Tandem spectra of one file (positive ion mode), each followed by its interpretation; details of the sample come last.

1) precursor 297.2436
(279.2310 999) C18H31O2+ (H2O lost)|(278.2178 519)|(277.2150 490)|(297.2440 385) precursor|(99.0797 355) C6H11O+ (C12H22O2 lost)
(81.0686 283) C6H9+|(107.0843 273) C8H11+ (C10H22O3 lost)|(280.2328 263)|(95.0844 223) C7H11+|(121.0986 210)
(93.0671 189)|(135.1156 184) C10H15+ (C8H18O3 lost)|(125.0950 169) C8H13O+ (C10H20O2 lost)|(151.1094 160)|(165.1268 160) C11H17O+ (C7H16O2 lost)
(133.0994 139)|(139.1109 139) C9H15O+ (C9H18O2 lost)|(295.2231 137)|(123.1137 124)|(260.2125 122) C18H28O+•
(261.2187 121)|(280.2646 110)
Result: Composition C18H33O3+; not identified further. This scan alone may not settle the call. Confidence 0.98. Elutes at 308 s.

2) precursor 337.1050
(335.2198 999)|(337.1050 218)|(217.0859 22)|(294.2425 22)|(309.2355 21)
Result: Tentative composition C18H18NaO5+. This scan alone may not settle the call. Much of the strong signal is not assigned to this ion. Elutes at 313 s.

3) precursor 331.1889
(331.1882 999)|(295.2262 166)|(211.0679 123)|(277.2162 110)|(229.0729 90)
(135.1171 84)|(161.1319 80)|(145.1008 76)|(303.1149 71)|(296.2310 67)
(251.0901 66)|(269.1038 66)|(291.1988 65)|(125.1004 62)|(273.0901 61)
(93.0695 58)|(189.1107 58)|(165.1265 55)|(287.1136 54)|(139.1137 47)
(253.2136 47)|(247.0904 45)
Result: Tentative composition C20H27O4+. This scan alone may not settle the call. Elutes at 309 s.

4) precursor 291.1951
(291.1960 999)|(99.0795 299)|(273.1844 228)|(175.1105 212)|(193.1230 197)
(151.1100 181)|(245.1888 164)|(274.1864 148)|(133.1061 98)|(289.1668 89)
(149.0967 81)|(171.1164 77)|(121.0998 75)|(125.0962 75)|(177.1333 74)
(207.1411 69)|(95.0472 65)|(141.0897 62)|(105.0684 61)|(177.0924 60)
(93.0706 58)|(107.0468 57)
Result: Precursor loses H2O to 273.1844, CH2O2 to 245.1888. Ranked ion formulas (unconfirmed): C18H27O3+, score 0.91. If C18H27O3+: peaks explained: 273.1844 C18H25O2+, 245.1888 C17H25O+, 175.1105 C12H15O+, 171.1164 C13H15+, 141.0897 C8H13O2+, 125.0962 C8H13O+, 121.0998 C9H13+, 99.0795 C6H11O+. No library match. Elutes at 309 s.

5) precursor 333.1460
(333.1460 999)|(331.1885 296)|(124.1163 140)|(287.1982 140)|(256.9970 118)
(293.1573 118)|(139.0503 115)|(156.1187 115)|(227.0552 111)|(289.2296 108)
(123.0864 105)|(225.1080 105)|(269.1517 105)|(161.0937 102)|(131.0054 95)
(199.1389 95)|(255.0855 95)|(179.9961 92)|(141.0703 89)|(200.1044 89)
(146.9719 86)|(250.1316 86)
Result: Composition C20H22NaO3+; not identified further. This ion alone may not settle the call. Elutes at 317 s.

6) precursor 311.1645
(293.1521 999) C20H21O2+ (H2O lost)|(293.2107 612)|(225.0907 284) C15H13O2+ (C5H10O lost)|(251.1047 259) C17H15O2+ (C3H8O lost)|(237.0908 245) C16H13O2+ (C4H10O lost)
(294.1560 174)|(294.2179 152)|(311.1643 140) precursor|(99.0791 119) C6H11O+|(239.1062 90) C16H15O2+ (C4H8O lost)
(211.0774 84)|(233.0936 75)|(219.0776 73)|(195.0804 73) C14H11O+ (C6H12O2 lost)|(278.1325 73)
(261.1284 72)|(252.1065 71)|(182.0701 67)|(109.1008 66) C8H13+|(213.0890 64)
(181.0639 64) C13H9O+ (C7H14O2 lost)|(125.0937 60)
Result: Likely formula C20H22O3 ([M+H]+, ion C20H23O3+). Confidence 0.82. Elutes at 317 s.

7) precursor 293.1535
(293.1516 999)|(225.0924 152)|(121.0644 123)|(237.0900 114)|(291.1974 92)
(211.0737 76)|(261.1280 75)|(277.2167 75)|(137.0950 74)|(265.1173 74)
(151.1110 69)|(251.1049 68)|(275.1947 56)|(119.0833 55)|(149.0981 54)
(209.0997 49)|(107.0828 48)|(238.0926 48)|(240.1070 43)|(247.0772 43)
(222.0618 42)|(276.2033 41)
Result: Tentative composition C12H25N2O4S+. The call may need more than this one scan. Elutes at 317 s.

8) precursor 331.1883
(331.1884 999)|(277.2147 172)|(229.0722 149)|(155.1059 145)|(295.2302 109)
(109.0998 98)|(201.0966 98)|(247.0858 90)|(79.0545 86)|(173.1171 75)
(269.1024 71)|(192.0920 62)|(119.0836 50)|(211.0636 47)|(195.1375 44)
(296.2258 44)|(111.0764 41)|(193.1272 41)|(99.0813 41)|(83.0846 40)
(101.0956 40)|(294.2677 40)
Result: Tentative composition C18H28NaO4+. This scan alone may not settle the call. Elutes at 310 s.

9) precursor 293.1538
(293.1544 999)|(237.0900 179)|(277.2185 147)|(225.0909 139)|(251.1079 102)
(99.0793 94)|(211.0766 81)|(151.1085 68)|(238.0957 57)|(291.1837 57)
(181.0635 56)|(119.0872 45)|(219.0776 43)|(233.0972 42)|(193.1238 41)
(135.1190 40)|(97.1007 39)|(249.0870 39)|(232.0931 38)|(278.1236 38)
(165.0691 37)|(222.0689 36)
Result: Precursor loses C4H8 to 237.0900, C5H8 to 225.0909. Fragments with one fitting formula: 97.1007 C7H13+. Formula: undetermined. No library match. Elutes at 315 s.

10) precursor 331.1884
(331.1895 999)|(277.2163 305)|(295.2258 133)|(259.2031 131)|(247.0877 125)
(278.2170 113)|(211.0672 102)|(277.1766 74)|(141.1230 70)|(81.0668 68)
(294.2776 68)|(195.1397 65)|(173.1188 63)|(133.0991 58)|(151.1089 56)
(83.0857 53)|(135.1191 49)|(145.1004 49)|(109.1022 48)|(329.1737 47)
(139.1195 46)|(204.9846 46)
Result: Fragments with one fitting formula: 145.1004 C11H13+, 83.0857 C6H11+. Formula: undetermined. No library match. Elutes at 309 s.

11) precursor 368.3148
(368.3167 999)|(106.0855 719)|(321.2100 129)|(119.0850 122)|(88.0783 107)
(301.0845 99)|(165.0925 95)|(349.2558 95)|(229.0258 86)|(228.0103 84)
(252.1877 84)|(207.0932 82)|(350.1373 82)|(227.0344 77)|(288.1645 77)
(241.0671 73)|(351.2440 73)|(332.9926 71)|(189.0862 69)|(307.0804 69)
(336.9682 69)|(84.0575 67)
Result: Fragments with one fitting formula: 119.0850 C9H11+, 106.0855 C4H12NO2+. Formula: undetermined. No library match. Elutes at 314 s.

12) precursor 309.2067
(291.1954 999) C18H27O3+ (H2O lost)|(193.1216 593) C12H17O2+ (C6H12O2 lost)|(175.1110 343) C12H15O+ (C6H14O3 lost)|(99.0791 332) C6H11O+|(292.1981 271)
(273.1861 211)|(151.1115 206) C10H15O+ (C8H14O3 lost)|(245.1903 193)|(179.1070 180)|(123.0800 99) C8H11O+ (C10H18O3 lost)
(207.1337 84)|(177.0916 83)|(95.0853 78) C7H11+|(147.1158 71) C11H15+ (C7H14O4 lost)|(131.0852 67) C10H11+ (C8H18O4 lost)
(194.1223 62)|(107.0844 61) C8H11+|(145.1004 61) C11H13+ (C7H16O4 lost)|(171.1129 60)|(176.1159 60)
(274.1869 52)|(149.0934 50)
Result: Tentatively the lipid FA 18:4;O2 (C18H28O4, [M+H]+). Confidence 0.65. Elutes at 308 s.

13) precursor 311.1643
(293.1531 999) C20H21O2+ (H2O lost)|(225.0908 321) C15H13O2+ (C5H10O lost)|(237.0911 319)|(294.1570 305)|(251.1072 236)
(213.0913 137)|(311.1634 134) precursor|(211.0754 107) C14H11O2+ (C6H12O lost)|(210.0677 81)|(238.0944 77)
(278.1281 75)|(207.0809 62)|(195.0801 61) C14H11O+ (C6H12O2 lost)|(99.0793 59) C6H11O+|(233.0962 56)
(226.0965 52)|(209.0936 51)|(194.0726 49)|(182.0714 48)|(219.0803 46)
(261.1242 44)|(181.0657 44)
Result: Likely formula C20H22O3 ([M+H]+, ion C20H23O3+). Confidence 0.83. Elutes at 315 s.

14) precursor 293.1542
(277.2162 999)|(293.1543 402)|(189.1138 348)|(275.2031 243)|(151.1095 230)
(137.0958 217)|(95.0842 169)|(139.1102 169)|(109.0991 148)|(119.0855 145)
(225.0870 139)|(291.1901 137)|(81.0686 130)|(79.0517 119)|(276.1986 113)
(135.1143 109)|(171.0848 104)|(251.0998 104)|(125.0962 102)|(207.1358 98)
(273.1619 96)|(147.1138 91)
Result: Tentative composition C20H21O2+. This ion alone may not settle the call. Much of the strong signal is not assigned to this ion. Elutes at 314 s.

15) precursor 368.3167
(368.3163 999) precursor|(106.0850 710) C4H12NO2+|(88.0747 210) C4H10NO+|(349.1513 165)|(227.0367 106)
(350.3017 85)|(307.2627 80) C20H35O2+ (C2H7NO lost)|(267.0744 68)|(268.2648 56)|(245.0466 53)
(213.0787 51)|(275.2010 50)|(301.0729 50)|(263.0484 49)|(206.9762 45)
(137.1336 41)|(228.0409 40)|(351.2493 39)|(169.0908 37)|(246.0472 37)
(115.0866 36)|(268.0606 36)
Result: Tentatively the lipid FA 18:2 amide of diethanolamine (C22H41NO3, [M+H]+). Confidence 0.58. Elutes at 312 s.
